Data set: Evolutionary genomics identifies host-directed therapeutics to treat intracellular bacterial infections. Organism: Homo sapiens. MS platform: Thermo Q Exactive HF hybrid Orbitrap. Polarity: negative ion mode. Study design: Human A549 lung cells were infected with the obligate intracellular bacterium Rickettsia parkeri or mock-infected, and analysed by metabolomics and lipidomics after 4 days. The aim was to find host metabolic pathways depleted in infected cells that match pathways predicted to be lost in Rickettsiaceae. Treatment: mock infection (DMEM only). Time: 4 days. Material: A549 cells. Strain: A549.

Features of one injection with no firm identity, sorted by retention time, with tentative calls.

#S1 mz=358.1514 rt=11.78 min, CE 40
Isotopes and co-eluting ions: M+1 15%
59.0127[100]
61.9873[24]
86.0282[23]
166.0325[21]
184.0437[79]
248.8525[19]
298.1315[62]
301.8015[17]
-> Tentative composition C16H24NO8-.

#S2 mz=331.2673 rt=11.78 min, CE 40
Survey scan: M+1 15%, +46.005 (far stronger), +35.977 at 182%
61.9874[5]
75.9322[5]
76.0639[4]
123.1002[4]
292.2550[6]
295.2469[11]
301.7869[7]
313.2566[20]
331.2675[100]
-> Tentative composition C19H39O2S-.

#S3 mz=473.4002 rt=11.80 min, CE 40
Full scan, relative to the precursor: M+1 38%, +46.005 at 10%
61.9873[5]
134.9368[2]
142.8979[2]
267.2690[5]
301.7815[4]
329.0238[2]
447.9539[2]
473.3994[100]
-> Tentative composition C31H53O3-. This scan alone may not settle the call.

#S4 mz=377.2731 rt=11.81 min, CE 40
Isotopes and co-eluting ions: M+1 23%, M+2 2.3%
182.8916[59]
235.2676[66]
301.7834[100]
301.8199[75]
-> Tentative composition C20H41O4S-. Another ion of the same compound would help confirm this. Some main peaks are unassigned, so the spectrum may be mixed.

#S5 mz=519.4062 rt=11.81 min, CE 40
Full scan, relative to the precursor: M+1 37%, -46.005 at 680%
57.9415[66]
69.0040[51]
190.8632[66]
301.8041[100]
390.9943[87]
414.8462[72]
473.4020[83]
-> Tentative composition C32H55O5-. Some main peaks are unassigned, so the spectrum may be mixed.

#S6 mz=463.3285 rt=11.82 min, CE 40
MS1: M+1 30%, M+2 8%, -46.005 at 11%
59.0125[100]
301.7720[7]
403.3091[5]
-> Tentative composition C24H47O8-. This scan alone may not settle the call.

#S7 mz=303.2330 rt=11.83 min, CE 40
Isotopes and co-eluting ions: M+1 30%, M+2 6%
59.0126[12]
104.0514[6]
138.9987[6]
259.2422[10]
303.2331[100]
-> Composition C20H31O2-; not identified further. This scan alone may not settle the call.

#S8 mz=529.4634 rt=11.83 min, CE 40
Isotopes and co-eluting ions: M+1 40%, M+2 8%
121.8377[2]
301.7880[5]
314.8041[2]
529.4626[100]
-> Tentative composition C35H61O3-. This scan alone may not settle the call.

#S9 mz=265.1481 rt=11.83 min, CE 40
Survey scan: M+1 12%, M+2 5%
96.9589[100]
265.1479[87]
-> Composition C12H25O4S-; not identified further. This scan alone may not settle the call.

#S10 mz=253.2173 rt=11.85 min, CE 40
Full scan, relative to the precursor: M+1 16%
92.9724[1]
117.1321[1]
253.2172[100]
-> Composition C16H29O2-; not identified further. This scan alone may not settle the call.

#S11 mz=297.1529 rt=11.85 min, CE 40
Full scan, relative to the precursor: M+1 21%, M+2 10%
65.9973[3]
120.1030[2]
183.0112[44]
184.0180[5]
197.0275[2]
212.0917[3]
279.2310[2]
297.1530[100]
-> Tentative composition C16H25O3S-. This scan alone may not settle the call. Confidence 0.71.
Peaks:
183.0112 C8H7O3S-
197.0275 C9H9O3S-
297.1530 C16H25O3S- (precursor)
Possible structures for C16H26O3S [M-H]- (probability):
15% 4-decan-3-ylbenzenesulfonic acid, CCCCCCCC(CC)c1ccc(S(=O)(=O)O)cc1
3% 4-(7-methylnonan-3-yl)benzenesulfonic acid, CCC(C)CCCC(CC)c1ccc(S(=O)(=O)O)cc1
82% other

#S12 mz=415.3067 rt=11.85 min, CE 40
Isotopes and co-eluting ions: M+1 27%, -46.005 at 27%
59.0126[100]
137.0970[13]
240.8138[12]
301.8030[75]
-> Tentative composition C23H43O6-. This scan alone may not settle the call.

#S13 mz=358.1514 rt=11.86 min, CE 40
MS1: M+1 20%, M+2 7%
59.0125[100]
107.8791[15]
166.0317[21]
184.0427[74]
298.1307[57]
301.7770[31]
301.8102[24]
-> Tentative composition C16H24NO8-. Some main peaks are unassigned, so the spectrum may be mixed.

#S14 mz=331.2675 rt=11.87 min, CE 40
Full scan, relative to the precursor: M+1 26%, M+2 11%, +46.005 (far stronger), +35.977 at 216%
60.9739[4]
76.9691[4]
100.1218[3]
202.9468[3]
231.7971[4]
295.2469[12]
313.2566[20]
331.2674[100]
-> Tentative composition C19H39O2S-. This scan alone may not settle the call. Confidence 0.71.
Peaks:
295.2469 C19H35S- (2 H2O lost)
313.2566 C19H37OS- (H2O lost)
331.2674 C19H39O2S- (precursor)

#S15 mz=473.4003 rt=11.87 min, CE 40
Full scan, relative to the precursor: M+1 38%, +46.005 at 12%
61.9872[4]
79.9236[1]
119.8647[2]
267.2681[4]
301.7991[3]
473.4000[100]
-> Tentative composition C31H53O3-. This scan alone may not settle the call.
